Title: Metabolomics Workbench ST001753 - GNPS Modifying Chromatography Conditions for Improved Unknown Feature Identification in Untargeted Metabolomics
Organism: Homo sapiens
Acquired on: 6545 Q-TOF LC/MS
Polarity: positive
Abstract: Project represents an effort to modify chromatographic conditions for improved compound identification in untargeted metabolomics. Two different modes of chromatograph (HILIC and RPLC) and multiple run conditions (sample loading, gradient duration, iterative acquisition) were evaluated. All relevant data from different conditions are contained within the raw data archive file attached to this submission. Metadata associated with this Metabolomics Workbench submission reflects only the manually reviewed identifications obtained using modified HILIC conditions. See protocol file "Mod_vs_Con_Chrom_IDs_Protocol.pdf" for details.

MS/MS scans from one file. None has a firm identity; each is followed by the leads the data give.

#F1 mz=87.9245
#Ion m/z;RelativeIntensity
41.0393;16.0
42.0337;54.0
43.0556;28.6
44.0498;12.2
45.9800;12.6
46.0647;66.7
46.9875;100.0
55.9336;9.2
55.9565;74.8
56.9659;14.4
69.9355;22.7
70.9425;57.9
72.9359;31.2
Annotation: Unassigned.

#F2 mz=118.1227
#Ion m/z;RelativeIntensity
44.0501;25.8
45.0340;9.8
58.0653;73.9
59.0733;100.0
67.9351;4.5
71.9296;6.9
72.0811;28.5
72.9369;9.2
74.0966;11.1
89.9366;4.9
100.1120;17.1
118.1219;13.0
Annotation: Likely N,N-Diethylethanolamine, CCN(CC)CCO (C6H15NO, [M+H]+). Class: Organonitrogen compounds. (p = 0.79).
Chance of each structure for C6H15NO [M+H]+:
N,N-Diethylethanolamine, CCN(CC)CCO (79%)
something else (21%)

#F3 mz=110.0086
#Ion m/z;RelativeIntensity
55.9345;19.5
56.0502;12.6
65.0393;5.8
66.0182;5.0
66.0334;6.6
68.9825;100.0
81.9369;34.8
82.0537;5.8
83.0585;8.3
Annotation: Reads as inorganic or metal-containing ion. (p = 0.80)

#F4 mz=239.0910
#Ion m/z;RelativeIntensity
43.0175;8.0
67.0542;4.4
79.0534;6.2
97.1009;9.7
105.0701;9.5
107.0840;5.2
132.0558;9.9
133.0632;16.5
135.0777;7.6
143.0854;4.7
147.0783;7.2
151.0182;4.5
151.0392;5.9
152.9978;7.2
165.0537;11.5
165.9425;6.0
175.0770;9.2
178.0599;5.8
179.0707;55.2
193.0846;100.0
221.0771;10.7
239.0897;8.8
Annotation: C12H15O5+; most likely C12H14O5 as [M+H]+. No structure assigned. (p = 0.77).
Chance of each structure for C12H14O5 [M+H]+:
3-carboxy-4-methyl-5-propylene-2-furanpropanoic acid, CC=Cc1oc(CCC(=O)O)c(C(=O)O)c1C (40%)
3,4-dimethyl-5-carboxyethyl-2-furanacrylic acid, Cc1c(C=CC(=O)O)oc(CCC(=O)O)c1C (5%)
something else (55%)

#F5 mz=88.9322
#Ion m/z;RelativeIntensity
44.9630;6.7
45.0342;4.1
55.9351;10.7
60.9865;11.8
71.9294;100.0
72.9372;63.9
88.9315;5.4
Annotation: Reads as inorganic or metal-containing ion. (p = 0.80)

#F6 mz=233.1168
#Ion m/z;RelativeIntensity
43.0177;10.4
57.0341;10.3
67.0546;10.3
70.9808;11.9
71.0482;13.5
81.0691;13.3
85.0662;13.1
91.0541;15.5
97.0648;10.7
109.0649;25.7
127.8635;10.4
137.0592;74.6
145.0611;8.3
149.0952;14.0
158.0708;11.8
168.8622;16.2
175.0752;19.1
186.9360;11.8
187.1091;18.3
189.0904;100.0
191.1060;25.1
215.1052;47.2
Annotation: The ion is C14H17O3+. (p = 0.99).
Chance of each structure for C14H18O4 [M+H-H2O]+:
delta-CEHC, Cc1cc(O)cc2c1OC(C)(CCC(=O)O)CC2 (30%)
something else (70%)

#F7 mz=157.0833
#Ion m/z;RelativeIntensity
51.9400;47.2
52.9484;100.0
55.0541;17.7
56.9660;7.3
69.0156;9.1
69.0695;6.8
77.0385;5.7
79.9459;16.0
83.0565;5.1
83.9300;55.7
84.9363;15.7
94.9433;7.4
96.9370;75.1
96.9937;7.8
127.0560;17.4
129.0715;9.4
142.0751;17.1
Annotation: Reads as inorganic or metal-containing ion. (p = 0.80)

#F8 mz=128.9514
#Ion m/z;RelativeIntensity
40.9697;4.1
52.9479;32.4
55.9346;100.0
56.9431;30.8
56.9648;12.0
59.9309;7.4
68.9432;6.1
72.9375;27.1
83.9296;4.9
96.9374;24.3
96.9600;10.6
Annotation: Reads as inorganic or metal-containing ion. (p = 0.80)

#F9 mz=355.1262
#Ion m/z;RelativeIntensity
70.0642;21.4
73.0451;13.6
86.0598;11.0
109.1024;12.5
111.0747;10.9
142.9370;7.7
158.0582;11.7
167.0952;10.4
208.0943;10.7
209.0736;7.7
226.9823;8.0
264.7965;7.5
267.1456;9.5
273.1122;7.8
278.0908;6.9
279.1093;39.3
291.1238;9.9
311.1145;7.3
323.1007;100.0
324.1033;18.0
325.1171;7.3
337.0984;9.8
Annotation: By mass alone: 86.0598 C4H8NO+.

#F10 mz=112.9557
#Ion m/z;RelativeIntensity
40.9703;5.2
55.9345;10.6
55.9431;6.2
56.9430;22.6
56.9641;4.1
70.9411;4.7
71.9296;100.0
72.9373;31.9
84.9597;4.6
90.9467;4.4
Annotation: Reads as inorganic or metal-containing ion. (p = 0.80)

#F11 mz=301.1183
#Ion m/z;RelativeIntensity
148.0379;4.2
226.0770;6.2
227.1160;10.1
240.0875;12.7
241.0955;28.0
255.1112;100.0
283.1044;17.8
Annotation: Tentative composition C16H17N2O4+. The call may need more than this one scan. (p = 0.52)

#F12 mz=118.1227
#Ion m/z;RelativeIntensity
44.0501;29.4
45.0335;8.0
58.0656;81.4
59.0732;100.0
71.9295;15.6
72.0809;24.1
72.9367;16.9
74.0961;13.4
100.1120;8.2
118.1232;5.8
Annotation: Likely N,N-Diethylethanolamine, CCN(CC)CCO (C6H15NO, [M+H]+). Class: Organonitrogen compounds. (p = 0.79).
Chance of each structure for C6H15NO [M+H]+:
N,N-Diethylethanolamine, CCN(CC)CCO (79%)
something else (21%)

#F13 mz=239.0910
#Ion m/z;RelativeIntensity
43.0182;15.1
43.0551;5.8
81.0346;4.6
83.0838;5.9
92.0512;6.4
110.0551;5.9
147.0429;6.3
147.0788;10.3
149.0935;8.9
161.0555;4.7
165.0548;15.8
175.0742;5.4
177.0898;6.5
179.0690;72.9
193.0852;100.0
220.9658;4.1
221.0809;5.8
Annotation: C12H15O5+; most likely C12H14O5 as [M+H]+. No structure assigned. (p = 0.77).
Chance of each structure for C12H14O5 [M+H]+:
3-carboxy-4-methyl-5-propylene-2-furanpropanoic acid, CC=Cc1oc(CCC(=O)O)c(C(=O)O)c1C (40%)
3,4-dimethyl-5-carboxyethyl-2-furanacrylic acid, Cc1c(C=CC(=O)O)oc(CCC(=O)O)c1C (5%)
something else (55%)

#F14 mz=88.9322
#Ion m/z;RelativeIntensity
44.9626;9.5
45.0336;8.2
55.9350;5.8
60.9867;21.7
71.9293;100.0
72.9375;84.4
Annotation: Reads as inorganic or metal-containing ion. (p = 0.80)

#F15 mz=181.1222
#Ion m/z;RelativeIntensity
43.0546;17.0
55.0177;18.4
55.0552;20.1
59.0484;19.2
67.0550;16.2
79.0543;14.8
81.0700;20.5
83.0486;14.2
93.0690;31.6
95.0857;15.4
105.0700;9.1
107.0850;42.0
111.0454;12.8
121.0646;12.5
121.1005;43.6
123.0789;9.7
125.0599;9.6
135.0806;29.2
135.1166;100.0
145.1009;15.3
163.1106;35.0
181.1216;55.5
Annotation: Likely Dihydroactinidiolide, CC1(C)CCCC2(C)OC(=O)C=C12 (C11H16O2, [M+H]+). Class: Benzofurans. (p = 0.78).
Chance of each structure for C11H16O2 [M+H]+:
Dihydroactinidiolide, CC1(C)CCCC2(C)OC(=O)C=C12 (78%)
something else (22%)

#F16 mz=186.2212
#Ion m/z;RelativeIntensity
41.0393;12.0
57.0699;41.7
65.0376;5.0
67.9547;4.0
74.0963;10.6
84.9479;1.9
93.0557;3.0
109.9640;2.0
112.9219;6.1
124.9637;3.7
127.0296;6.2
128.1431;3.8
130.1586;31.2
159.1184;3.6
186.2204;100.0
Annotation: Tentative composition C12H28N+. The call may need more than this one scan. (p = 0.84)

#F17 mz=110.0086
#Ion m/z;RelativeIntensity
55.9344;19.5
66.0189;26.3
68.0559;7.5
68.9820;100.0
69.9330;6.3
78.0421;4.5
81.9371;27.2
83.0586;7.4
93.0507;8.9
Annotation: Reads as inorganic or metal-containing ion. (p = 0.80)

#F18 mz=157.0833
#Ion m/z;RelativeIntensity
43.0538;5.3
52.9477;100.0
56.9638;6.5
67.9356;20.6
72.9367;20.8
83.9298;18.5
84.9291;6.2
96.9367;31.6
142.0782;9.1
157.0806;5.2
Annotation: Reads as inorganic or metal-containing ion. (p = 0.80)

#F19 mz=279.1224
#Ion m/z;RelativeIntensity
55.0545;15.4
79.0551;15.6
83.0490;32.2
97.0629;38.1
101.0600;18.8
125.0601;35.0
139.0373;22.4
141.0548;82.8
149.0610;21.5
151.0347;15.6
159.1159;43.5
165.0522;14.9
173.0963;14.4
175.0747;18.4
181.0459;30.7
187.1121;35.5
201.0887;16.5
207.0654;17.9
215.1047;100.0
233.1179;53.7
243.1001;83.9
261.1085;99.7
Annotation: Neutral losses: 2 H2O to 243.1001. By mass alone: 159.1159 C12H15+, 141.0548 C7H9O3+, 125.0601 C7H9O2+.

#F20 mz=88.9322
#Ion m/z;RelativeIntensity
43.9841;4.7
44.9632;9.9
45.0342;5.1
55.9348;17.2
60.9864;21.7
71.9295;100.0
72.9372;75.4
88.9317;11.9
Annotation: Reads as inorganic or metal-containing ion. (p = 0.80)

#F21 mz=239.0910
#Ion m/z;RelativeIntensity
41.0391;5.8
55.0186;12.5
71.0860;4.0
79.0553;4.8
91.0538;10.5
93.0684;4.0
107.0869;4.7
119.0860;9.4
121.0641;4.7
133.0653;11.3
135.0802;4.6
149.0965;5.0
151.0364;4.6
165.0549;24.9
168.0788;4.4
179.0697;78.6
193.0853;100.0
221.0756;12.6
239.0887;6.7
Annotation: C12H15O5+; most likely C12H14O5 as [M+H]+. No structure assigned. (p = 0.79).
Chance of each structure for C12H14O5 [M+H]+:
3-carboxy-4-methyl-5-propylene-2-furanpropanoic acid, CC=Cc1oc(CCC(=O)O)c(C(=O)O)c1C (40%)
3,4-dimethyl-5-carboxyethyl-2-furanacrylic acid, Cc1c(C=CC(=O)O)oc(CCC(=O)O)c1C (5%)
something else (55%)

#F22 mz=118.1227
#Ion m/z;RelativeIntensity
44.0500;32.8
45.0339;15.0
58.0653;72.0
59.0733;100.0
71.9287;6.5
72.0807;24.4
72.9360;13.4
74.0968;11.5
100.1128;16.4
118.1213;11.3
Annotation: Likely N,N-Diethylethanolamine, CCN(CC)CCO (C6H15NO, [M+H]+). Class: Organonitrogen compounds. (p = 0.79).
Chance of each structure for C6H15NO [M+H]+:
N,N-Diethylethanolamine, CCN(CC)CCO (79%)
something else (21%)
